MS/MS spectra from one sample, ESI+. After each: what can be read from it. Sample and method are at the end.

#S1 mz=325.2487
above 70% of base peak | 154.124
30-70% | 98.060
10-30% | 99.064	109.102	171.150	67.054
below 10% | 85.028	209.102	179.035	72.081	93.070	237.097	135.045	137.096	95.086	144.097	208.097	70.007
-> Tentative composition C18H33N2O3+. RT = 370 s

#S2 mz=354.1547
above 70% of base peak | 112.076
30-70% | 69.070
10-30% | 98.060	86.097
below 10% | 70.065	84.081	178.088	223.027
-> Tentative composition C17H24NO7+. This ion alone may not settle the call. Estimated probability 0.57. RT = 376 s.
Peaks:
  69.070 C5H9+
  70.065 C4H8N+
  84.081 C5H10N+
  86.097 C5H12N+
  98.060 C5H8NO+
  112.076 C6H10NO+

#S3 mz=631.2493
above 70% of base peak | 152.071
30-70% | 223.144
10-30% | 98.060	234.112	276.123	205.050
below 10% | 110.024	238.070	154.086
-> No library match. Ranked ion formulas (unconfirmed): C31H39N2O12+ (score 0.27, explains 94%). Fragments with one fitting formula: 152.071 C8H10NO2+, 110.024 C5H4NO2+, 98.060 C5H8NO+. RT = 374 s

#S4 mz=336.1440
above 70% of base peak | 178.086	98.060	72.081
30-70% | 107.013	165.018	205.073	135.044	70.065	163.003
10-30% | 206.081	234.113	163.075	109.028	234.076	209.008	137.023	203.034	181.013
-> C17H22NO6+; most likely C17H21NO6 as [M+H]+. No structure assigned. Estimated probability 0.73. RT = 397 s.
Peaks:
  70.065 C4H8N+
  72.081 C4H10N+
  98.060 C5H8NO+
  109.028 C6H5O2+
  135.044 C8H7O2+
  137.023 C7H5O3+ (C10H17NO3 lost)
  163.075 C10H11O2+ (C7H11NO4 lost)
  165.018 C8H5O4+ (C9H17NO2 lost)
  178.086 C10H12NO2+ (C7H10O4 lost)
  181.013 C8H5O5+ (C9H17NO lost)
  203.034 C11H7O4+ (C6H15NO2 lost)
  205.073 C11H11NO3+•
  206.081 C11H12NO3+ (C6H10O3 lost)
  209.008 C9H5O6+ (C8H17N lost)
  234.076 C12H12NO4+ (C5H10O2 lost)

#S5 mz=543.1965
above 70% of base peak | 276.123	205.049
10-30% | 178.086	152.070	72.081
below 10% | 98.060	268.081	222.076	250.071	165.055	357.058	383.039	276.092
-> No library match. Ranked ion formulas (unconfirmed): C27H31N2O10+ (score 0.19, explains 100%). Fragments with one fitting formula: 152.070 C8H10NO2+, 98.060 C5H8NO+, 72.081 C4H10N+. RT = 389 s

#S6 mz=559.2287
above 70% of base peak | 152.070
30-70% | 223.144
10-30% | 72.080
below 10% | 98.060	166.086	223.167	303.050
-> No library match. Ranked ion formulas (unconfirmed): C28H35N2O10+ (score 0.43, explains 89%). Fragments with one fitting formula: 152.070 C8H10NO2+, 98.060 C5H8NO+, 72.080 C4H10N+. RT = 393 s

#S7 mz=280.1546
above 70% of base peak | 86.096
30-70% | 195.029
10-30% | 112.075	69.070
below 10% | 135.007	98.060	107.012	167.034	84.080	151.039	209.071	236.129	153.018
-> Tentative composition C15H22NO4+. Estimated probability 0.61. RT = 376 s.
Peaks:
  69.070 C5H9+
  84.080 C5H10N+ (C10H12O4 lost)
  86.096 C5H12N+ (C10H10O4 lost)
  98.060 C5H8NO+ (C10H14O3 lost)
  112.075 C6H10NO+ (C9H12O3 lost)
  151.039 C8H7O3+ (C7H15NO lost)
  167.034 C8H7O4+ (C7H15N lost)

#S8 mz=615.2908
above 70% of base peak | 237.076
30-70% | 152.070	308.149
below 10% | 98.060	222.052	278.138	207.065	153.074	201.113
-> C32H43N2O10+; most likely C16H21NO5 as [2M+H]+. No structure assigned. Class: Cinnamic acids and derivatives. This ion alone may not settle the call. Estimated probability 0.86. RT = 386 s.
Peaks:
  98.060 C5H8NO+
  152.070 C8H10NO2+
  237.076 C12H13O5+
  278.138 C15H20NO4+
  308.149 C16H22NO5+

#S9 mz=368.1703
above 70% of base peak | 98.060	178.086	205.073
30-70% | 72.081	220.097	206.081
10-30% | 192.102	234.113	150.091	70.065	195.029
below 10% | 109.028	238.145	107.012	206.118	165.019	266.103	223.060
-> Tentative composition C18H26NO7+. Estimated probability 0.62. RT = 386 s.
Peaks:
  70.065 C4H8N+
  72.081 C4H10N+
  98.060 C5H8NO+
  109.028 C6H5O2+
  150.091 C9H12NO+
  165.019 C8H5O4+
  178.086 C10H12NO2+ (C8H14O5 lost)
  192.102 C11H14NO2+ (C7H12O5 lost)
  195.029 C9H7O5+ (C9H19NO2 lost)
  205.073 C11H11NO3+•
  206.081 C11H12NO3+ (C7H14O4 lost)
  206.118 C12H16NO2+ (C6H10O5 lost)
  220.097 C12H14NO3+ (C6H12O4 lost)
  223.060 C11H11O5+ (C7H15NO2 lost)
  234.113 C13H16NO3+ (C5H10O4 lost)
  266.103 C13H16NO5+ (C5H10O2 lost)

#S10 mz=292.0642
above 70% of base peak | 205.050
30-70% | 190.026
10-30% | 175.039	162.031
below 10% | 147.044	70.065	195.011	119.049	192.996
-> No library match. Ranked ion formulas (unconfirmed): C14H14NO4S+ (score 0.84, explains 97%). The first would be C14H13NO4S as [M+H]+. Under C14H14NO4S+: fragments: 205.050 C11H9O4+, 195.011 C9H7O3S+, 192.996 C9H5O3S+, 175.039 C10H7O3+, 147.044 C9H7O2+, 119.049 C8H7O+, 70.065 C4H8N+. RT = 371 s

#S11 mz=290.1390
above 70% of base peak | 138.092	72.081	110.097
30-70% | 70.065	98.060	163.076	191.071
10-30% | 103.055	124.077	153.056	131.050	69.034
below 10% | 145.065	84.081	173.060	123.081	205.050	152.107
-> Tentative composition C16H20NO4+. This scan alone may not settle the call. Estimated probability 0.70. RT = 380 s.
Peaks:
  69.034 C4H5O+
  70.065 C4H8N+
  72.081 C4H10N+
  84.081 C5H10N+
  98.060 C5H8NO+ (C11H12O3 lost)
  103.055 C8H7+ (C8H13NO4 lost)
  110.097 C7H12N+ (C9H8O4 lost)
  123.081 C8H11O+ (C8H9NO3 lost)
  131.050 C9H7O+ (C7H13NO3 lost)
  145.065 C10H9O+ (C6H11NO3 lost)
  152.107 C9H14NO+ (C7H6O3 lost)
  205.050 C11H9O4+ (C5H11N lost)

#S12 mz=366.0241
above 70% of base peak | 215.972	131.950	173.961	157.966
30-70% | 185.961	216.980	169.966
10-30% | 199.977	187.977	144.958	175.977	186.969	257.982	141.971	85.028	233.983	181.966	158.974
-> Likely inorganic or metal-containing ion. Estimated probability 0.80. RT = 382 s

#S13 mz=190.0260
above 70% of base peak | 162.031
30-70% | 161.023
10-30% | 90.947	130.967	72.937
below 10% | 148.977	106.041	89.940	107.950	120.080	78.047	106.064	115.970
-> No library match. Ranked ion formulas (unconfirmed): C6H9NO4P+ (score 0.13, explains 47%). Neutral losses: CO to 162.031. RT = 393 s

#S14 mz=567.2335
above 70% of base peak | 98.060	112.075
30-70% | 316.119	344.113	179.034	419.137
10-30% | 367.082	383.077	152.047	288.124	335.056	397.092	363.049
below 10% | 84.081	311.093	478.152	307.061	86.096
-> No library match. No confident formula. Fragments with one fitting formula: 112.075 C6H10NO+, 98.060 C5H8NO+, 86.096 C5H12N+, 84.081 C5H10N+. RT = 374 s

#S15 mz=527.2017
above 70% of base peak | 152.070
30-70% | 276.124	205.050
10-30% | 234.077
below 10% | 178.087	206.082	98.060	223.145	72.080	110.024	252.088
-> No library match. No confident formula. Fragments with one fitting formula: 152.070 C8H10NO2+, 98.060 C5H8NO+. RT = 387 s

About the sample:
Species: Piper
Mass spectrometer: Orbitrap ID-X
Preparation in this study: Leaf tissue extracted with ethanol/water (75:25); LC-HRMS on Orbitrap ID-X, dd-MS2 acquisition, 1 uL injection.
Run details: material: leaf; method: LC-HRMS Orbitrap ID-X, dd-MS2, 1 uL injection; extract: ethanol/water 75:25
Dataset: Piper Plants LC-HRMS Screening
Accession: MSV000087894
